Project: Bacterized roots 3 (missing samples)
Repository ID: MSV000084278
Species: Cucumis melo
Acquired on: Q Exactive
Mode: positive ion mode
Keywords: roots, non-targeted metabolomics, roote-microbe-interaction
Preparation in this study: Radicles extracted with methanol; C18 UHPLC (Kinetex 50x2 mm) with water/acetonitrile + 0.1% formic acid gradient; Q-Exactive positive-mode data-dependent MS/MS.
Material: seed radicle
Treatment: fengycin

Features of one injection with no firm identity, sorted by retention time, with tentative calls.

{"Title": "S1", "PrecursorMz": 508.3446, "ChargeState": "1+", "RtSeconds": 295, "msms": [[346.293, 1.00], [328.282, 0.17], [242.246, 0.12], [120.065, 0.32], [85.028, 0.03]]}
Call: Precursor loses C6H10O5 to 346.293, C6H12O6 to 328.282. Ranked ion formulas (unconfirmed): C25H50NO9+ 0.86. The first would be C25H46O9 as [M+NH4]+. Assuming C25H50NO9+: fragment formulas: 346.293 C19H40NO4+, 328.282 C19H38NO3+, 242.246 C15H32NO+. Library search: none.

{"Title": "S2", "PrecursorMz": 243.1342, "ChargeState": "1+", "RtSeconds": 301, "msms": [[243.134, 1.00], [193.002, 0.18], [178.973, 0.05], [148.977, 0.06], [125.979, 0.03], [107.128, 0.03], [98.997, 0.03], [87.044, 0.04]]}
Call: Composition C14H20NaO2+; not identified further. Another ion of the same compound would help confirm this.

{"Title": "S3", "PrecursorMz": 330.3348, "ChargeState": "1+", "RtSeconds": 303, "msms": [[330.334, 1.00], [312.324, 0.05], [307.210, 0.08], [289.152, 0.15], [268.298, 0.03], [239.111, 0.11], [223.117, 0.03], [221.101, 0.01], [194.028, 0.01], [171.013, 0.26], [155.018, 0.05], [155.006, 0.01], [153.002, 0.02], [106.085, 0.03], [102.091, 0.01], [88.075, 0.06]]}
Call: Precursor loses H2O to 312.324. Small ions: 106.085 C4H12NO2+, 88.075 C4H10NO+. Formula: undetermined. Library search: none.

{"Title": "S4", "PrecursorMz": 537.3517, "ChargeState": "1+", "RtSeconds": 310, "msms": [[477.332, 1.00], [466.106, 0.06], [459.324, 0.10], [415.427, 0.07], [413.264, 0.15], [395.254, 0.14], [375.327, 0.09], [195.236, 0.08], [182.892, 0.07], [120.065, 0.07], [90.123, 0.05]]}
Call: Ion C32H50NaO5+, likely [M+Na]+ of C32H50O5; structure open.
Chance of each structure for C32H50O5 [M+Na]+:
- 0.26 Alisol B 23-acetate, CC(=O)OC(CC(C)C1=C2CC(O)C3C4(C)CCC(=O)C(C)(C)C4CCC3(C)C2(C)CC1)C1OC1(C)C
- 0.74 other
Peaks:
- 413.264: C24H38NaO4+
- 459.324: C32H43O2+ (H7NaO3 lost)
- 477.332: C30H46NaO3+ (C2H4O2 lost)

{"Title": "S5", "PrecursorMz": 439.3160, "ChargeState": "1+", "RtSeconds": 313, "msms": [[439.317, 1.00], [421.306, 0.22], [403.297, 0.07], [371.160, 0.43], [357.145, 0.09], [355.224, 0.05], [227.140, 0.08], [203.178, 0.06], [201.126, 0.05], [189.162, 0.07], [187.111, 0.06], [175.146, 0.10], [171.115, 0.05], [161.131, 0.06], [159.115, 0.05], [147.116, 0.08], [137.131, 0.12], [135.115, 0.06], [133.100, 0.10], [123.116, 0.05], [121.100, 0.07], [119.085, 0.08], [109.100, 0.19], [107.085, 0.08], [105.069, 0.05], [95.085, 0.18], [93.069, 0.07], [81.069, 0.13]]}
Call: Composition C29H43O3+; not identified further.
Peaks:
- 81.069: C6H9+
- 93.069: C7H9+
- 95.085: C7H11+
- 105.069: C8H9+
- 107.085: C8H11+
- 109.100: C8H13+
- 119.085: C9H11+
- 121.100: C9H13+
- 123.116: C9H15+
- 133.100: C10H13+
- 135.115: C10H15+
- 137.131: C10H17+
- 147.116: C11H15+
- 159.115: C12H15+
- 161.131: C12H17+
- 171.115: C13H15+
- 175.146: C13H19+
- 187.111: C13H15O+
- 189.162: C14H21+
- 201.126: C14H17O+
- 203.178: C15H23+
- 355.224: C23H31O3+ (C6H12 lost)
- 403.297: C29H39O+ (2 H2O lost)
- 421.306: C29H41O2+ (H2O lost)
- 439.317: precursor

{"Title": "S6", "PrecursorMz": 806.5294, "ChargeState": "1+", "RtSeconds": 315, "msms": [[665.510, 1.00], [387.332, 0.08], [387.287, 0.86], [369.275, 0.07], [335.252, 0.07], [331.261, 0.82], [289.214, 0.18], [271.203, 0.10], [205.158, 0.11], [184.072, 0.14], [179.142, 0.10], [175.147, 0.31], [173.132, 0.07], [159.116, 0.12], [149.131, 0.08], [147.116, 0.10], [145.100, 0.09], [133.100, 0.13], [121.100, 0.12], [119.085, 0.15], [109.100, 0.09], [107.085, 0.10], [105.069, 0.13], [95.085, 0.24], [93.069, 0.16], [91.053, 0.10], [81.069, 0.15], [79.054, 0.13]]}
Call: Tentative composition C45H77NO9P+. Likely class: Glycerophospholipids.
Peaks:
- 79.054: C6H7+
- 81.069: C6H9+
- 91.053: C7H7+
- 93.069: C7H9+
- 95.085: C7H11+
- 105.069: C8H9+
- 107.085: C8H11+
- 109.100: C8H13+
- 119.085: C9H11+
- 121.100: C9H13+
- 133.100: C10H13+
- 145.100: C11H13+
- 147.116: C11H15+
- 149.131: C11H17+
- 159.116: C12H15+
- 173.132: C13H17+
- 175.147: C13H19+
- 179.142: C12H19O+
- 184.072: C5H15NO4P+
- 205.158: C14H21O+
- 271.203: C19H27O+
- 289.214: C19H29O2+
- 331.261: C22H35O2+
- 369.275: C18H42O5P+
- 387.287: C25H39O3+
- 665.510: C43H69O5+

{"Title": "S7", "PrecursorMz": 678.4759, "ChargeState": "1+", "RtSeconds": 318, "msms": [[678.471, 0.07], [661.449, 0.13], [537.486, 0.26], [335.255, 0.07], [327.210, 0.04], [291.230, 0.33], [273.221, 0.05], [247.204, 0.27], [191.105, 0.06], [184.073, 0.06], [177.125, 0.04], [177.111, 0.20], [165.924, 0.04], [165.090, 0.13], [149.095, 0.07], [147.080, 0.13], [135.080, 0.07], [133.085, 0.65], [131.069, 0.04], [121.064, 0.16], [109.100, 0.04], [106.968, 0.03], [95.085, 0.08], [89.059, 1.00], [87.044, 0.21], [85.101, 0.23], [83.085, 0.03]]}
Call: Tentatively CCCCCCCCCc1ccc(OCCOCCOCCOCCOCCOCCOCCOCCOCCOCCO)cc1 or a related isomer (C35H64O11, [M+NH4]+).
Chance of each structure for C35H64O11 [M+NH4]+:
- 0.17 CCCCCCCCCc1ccc(OCCOCCOCCOCCOCCOCCOCCOCCOCCOCCO)cc1
- 0.14 CCCCCCC(C)(C)c1ccc(OCCOCCOCCOCCOCCOCCOCCOCCOCCOCCO)cc1
- 0.06 CC(C)CC(C)CC(C)c1ccc(OCCOCCOCCOCCOCCOCCOCCOCCOCCOCCO)cc1
- 0.63 other
Peaks:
- 85.101: C6H13+
- 87.044: C4H7O2+
- 89.059: C4H9O2+
- 95.085: C7H11+
- 121.064: C8H9O+
- 131.069: C6H11O3+
- 133.085: C6H13O3+
- 135.080: C9H11O+
- 147.080: C10H11O+
- 149.095: C10H13O+
- 165.090: C10H13O2+
- 177.111: C8H17O4+
- 191.105: C12H15O2+
- 247.204: C17H27O+
- 291.230: C19H31O2+
- 335.255: C21H35O3+
- 537.486: C34H65O4+
- 661.449: C35H65O11+ (NH3 lost)
- 678.471: precursor

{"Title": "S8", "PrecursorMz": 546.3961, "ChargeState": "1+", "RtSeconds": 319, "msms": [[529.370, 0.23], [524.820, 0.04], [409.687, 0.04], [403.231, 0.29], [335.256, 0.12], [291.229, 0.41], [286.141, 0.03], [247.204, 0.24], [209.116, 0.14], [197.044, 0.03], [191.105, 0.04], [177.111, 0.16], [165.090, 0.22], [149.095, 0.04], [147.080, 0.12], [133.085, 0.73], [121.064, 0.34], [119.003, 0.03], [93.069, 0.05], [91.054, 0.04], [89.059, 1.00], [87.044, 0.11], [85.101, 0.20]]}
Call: Tentatively CCCCCCCCCc1ccc(OCCOCCOCCOCCOCCOCCOCCO)cc1 or a related isomer (C29H52O8, [M+NH4]+).
Chance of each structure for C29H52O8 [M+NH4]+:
- 0.22 CCCCCCCCCc1ccc(OCCOCCOCCOCCOCCOCCOCCO)cc1
- 0.18 CCCCCCC(C)(C)c1ccc(OCCOCCOCCOCCOCCOCCOCCO)cc1
- 0.60 other
Peaks:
- 85.101: C6H13+
- 87.044: C4H7O2+
- 93.069: C7H9+
- 121.064: C8H9O+
- 147.080: C10H11O+
- 149.095: C10H13O+
- 165.090: C10H13O2+
- 191.105: C12H15O2+
- 209.116: C12H17O3+
- 247.204: C17H27O+
- 291.229: C19H31O2+
- 403.231: C20H35O8+
- 529.370: C29H53O8+ (NH3 lost)

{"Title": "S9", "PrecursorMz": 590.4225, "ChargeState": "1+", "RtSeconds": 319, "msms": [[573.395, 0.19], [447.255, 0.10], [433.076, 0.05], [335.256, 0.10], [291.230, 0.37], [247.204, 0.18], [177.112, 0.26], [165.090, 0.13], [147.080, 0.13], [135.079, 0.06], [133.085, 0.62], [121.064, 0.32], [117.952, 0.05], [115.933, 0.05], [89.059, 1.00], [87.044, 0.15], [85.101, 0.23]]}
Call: Tentatively CCCCCCCCCc1ccc(OCCOCCOCCOCCOCCOCCOCCOCCO)cc1 or a related isomer (C31H56O9, [M+NH4]+). Likely class: Phenol ethers.
Chance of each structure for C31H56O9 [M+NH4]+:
- 0.30 CCCCCCCCCc1ccc(OCCOCCOCCOCCOCCOCCOCCOCCO)cc1
- 0.20 CCCCCCC(C)(C)c1ccc(OCCOCCOCCOCCOCCOCCOCCOCCO)cc1
- 0.50 other
Peaks:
- 85.101: C6H13+
- 87.044: C4H7O2+
- 121.064: C8H9O+
- 135.079: C9H11O+
- 147.080: C10H11O+
- 165.090: C10H13O2+
- 247.204: C17H27O+
- 291.230: C19H31O2+
- 447.255: C22H39O9+
- 573.395: C31H57O9+ (NH3 lost)

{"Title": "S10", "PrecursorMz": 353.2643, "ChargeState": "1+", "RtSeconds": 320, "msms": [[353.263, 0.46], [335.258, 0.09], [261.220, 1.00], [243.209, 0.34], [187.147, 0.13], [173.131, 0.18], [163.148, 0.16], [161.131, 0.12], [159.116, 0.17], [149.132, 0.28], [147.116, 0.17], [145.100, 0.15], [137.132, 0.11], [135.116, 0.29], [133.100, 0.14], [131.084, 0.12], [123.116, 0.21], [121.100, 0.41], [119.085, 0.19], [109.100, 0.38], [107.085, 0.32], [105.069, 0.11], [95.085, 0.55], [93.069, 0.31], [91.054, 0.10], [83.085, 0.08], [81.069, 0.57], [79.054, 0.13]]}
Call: Tentatively the lipid MG 18:3 (C21H36O4, [M+H]+).
Peaks:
- 79.054: C6H7+
- 81.069: C6H9+
- 83.085: C6H11+
- 91.054: C7H7+
- 93.069: C7H9+
- 95.085: C7H11+
- 105.069: C8H9+
- 107.085: C8H11+
- 109.100: C8H13+
- 119.085: C9H11+
- 121.100: C9H13+
- 123.116: C9H15+
- 131.084: C10H11+
- 133.100: C10H13+
- 135.116: C10H15+
- 137.132: C10H17+
- 145.100: C11H13+
- 147.116: C11H15+
- 149.132: C11H17+
- 159.116: C12H15+
- 161.131: C12H17+
- 163.148: C12H19+
- 173.131: C13H17+
- 187.147: C14H19+
- 243.209: C18H27+
- 261.220: C18H29O+ (C3H8O3 lost)
- 353.263: precursor

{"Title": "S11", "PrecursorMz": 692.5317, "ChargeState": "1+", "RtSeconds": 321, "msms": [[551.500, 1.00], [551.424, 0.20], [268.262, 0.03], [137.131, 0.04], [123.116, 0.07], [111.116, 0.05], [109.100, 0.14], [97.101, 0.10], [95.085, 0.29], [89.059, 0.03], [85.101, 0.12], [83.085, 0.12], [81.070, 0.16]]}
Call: Small ions: 123.116 C9H15+, 109.100 C8H13+, 97.101 C7H13+, 95.085 C7H11+, 85.101 C6H13+, 83.085 C6H11+, 81.070 C6H9+. Formula: undetermined. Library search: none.

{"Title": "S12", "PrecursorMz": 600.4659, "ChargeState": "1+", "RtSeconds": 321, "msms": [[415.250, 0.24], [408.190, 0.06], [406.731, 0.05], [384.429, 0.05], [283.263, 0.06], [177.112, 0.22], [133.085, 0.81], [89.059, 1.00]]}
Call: [M+NH4]+ of C30H62O10; probably Polidocanol, CCCCCCCCCCCCOCCOCCOCCOCCOCCOCCOCCOCCOCCO or a near isomer. Likely class: Organooxygen compounds.
Chance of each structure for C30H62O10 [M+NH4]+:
- 0.71 Polidocanol, CCCCCCCCCCCCOCCOCCOCCOCCOCCOCCOCCOCCOCCO
- 0.29 other
Peaks:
- 89.059: C4H9O2+
- 133.085: C6H13O3+
- 177.112: C8H17O4+
- 415.250: C18H39O10+

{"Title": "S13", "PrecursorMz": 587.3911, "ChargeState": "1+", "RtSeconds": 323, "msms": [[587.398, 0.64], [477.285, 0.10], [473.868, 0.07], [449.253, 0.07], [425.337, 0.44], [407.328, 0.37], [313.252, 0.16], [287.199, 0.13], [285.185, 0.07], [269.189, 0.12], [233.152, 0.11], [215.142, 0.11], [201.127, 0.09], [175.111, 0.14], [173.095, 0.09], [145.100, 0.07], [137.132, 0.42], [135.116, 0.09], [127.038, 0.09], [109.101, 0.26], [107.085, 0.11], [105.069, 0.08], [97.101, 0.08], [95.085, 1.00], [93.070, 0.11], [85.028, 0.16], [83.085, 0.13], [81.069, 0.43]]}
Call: Precursor loses C6H12O6 to 407.328. Small ions: 145.100 C11H13+, 137.132 C10H17+, 135.116 C10H15+, 127.038 C6H7O3+, 109.101 C8H13+, 107.085 C8H11+, 105.069 C8H9+, 97.101 C7H13+, 95.085 C7H11+, 93.070 C7H9+, 85.028 C4H5O2+, 83.085 C6H11+, 81.069 C6H9+. Ranked ion formulas (unconfirmed): C27H61N2O7P2+ 0.13. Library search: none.

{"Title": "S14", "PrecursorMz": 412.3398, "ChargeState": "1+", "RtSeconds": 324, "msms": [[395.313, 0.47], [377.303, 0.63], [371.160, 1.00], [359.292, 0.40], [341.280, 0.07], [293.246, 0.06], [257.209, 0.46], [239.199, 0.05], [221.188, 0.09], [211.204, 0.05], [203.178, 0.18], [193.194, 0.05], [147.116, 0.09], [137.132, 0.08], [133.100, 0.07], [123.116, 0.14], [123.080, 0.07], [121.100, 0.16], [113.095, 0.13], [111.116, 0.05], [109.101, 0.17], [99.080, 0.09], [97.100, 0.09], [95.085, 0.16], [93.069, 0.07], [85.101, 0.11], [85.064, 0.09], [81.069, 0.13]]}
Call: Ion C24H46NO4+, likely [M+NH4]+ of C24H42O4; structure open.
Peaks:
- 81.069: C6H9+
- 85.064: C5H9O+
- 85.101: C6H13+
- 93.069: C7H9+
- 95.085: C7H11+
- 97.100: C7H13+
- 99.080: C6H11O+
- 109.101: C8H13+
- 111.116: C8H15+
- 113.095: C7H13O+
- 121.100: C9H13+
- 123.080: C8H11O+
- 123.116: C9H15+
- 133.100: C10H13+
- 137.132: C10H17+
- 147.116: C11H15+
- 193.194: C14H25+
- 203.178: C15H23+
- 211.204: C14H27O+
- 221.188: C15H25O+
- 239.199: C15H27O2+
- 257.209: C15H29O3+
- 293.246: C19H33O2+
- 359.292: C24H39O2+ (2 H2O + NH3 lost)
- 377.303: C24H41O3+ (H2O + NH3 lost)
- 395.313: C24H43O4+ (NH3 lost)

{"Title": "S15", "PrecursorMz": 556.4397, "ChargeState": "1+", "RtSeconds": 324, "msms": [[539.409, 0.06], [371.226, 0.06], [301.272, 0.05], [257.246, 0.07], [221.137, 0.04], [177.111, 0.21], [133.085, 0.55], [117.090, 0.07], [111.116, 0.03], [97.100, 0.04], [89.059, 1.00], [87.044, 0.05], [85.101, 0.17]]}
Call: Tentatively Octaethylene glycol monododecyl ether, CCCCCCCCCCCCOCCOCCOCCOCCOCCOCCOCCOCCO or a related isomer (C28H58O9, [M+NH4]+).
Chance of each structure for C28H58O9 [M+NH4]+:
- 0.58 Octaethylene glycol monododecyl ether, CCCCCCCCCCCCOCCOCCOCCOCCOCCOCCOCCOCCO
- 0.42 other
Peaks:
- 85.101: C6H13+
- 87.044: C4H7O2+
- 89.059: C4H9O2+
- 97.100: C7H13+
- 117.090: C6H13O2+
- 133.085: C6H13O3+
- 177.111: C8H17O4+
- 221.137: C10H21O5+
- 257.246: C16H33O2+
- 301.272: C18H37O3+
- 371.226: C16H35O9+

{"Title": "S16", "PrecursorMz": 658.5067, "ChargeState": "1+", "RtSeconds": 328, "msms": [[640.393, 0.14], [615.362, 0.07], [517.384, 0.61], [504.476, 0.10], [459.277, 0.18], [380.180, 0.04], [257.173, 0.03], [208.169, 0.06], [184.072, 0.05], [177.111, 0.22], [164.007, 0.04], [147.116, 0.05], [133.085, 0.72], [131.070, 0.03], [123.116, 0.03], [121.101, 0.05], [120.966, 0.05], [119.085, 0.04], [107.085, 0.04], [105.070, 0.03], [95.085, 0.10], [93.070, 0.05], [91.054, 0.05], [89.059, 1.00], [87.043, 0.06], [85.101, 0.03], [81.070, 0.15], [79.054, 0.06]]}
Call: Ion C33H72NO11+, likely [M+NH4]+ of C33H68O11; structure open.
Chance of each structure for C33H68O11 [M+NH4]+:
- 0.22 C13-Alcohol-10-ethoxylate, CCCCCCCCCCCCCOCCOCCOCCOCCOCCOCCOCCOCCOCCOCCO
- 0.78 other
Peaks:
- 79.054: C6H7+
- 81.070: C6H9+
- 87.043: C4H7O2+
- 89.059: C4H9O2+
- 91.054: C7H7+
- 93.070: C7H9+
- 95.085: C7H11+
- 119.085: C9H11+
- 121.101: C9H13+
- 133.085: C6H13O3+
- 147.116: C11H15+
- 177.111: C8H17O4+
- 208.169: C13H22NO+
- 459.277: C20H43O11+

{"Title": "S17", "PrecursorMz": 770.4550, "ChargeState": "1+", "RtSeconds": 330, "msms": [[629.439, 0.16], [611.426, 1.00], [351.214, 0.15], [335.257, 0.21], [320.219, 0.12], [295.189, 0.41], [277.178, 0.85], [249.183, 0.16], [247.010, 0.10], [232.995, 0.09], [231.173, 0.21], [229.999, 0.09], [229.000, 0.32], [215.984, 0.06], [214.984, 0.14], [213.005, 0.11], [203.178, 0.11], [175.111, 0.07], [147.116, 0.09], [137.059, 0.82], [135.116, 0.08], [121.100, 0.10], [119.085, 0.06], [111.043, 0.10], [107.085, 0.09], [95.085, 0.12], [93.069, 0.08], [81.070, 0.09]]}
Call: Small ions: 147.116 C11H15+, 135.116 C10H15+, 121.100 C9H13+, 119.085 C9H11+, 111.043 C6H7O2+, 107.085 C8H11+, 95.085 C7H11+, 93.069 C7H9+, 81.070 C6H9+. Formula: undetermined. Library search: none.

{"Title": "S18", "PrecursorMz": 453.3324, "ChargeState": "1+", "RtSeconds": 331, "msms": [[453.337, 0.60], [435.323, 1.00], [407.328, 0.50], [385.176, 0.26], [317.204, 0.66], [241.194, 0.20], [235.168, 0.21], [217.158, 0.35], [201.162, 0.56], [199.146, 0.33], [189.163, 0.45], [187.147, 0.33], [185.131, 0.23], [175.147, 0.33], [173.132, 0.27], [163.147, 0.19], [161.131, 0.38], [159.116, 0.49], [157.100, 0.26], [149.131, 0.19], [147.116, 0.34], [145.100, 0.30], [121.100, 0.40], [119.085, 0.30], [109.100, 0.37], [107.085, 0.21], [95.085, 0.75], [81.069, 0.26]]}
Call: Precursor loses H2O to 435.323. Small ions: 173.132 C13H17+, 163.147 C12H19+, 161.131 C12H17+, 159.116 C12H15+, 157.100 C12H13+, 149.131 C11H17+, 147.116 C11H15+, 145.100 C11H13+, 121.100 C9H13+, 119.085 C9H11+, 109.100 C8H13+, 107.085 C8H11+, 95.085 C7H11+, 81.069 C6H9+. Formula: undetermined. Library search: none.

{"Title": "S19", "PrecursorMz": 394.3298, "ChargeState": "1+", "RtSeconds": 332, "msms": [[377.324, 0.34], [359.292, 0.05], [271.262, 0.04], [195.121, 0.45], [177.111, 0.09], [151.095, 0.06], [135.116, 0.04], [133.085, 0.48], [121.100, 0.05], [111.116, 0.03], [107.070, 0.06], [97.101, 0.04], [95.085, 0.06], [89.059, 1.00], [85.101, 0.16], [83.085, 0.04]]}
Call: Tentative composition C24H44NO3+. Another ion of the same compound would help confirm this.
Peaks:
- 83.085: C6H11+
- 85.101: C6H13+
- 95.085: C7H11+
- 107.070: C4H11O3+
- 121.100: C9H13+
- 359.292: C24H39O2+ (H2O + NH3 lost)
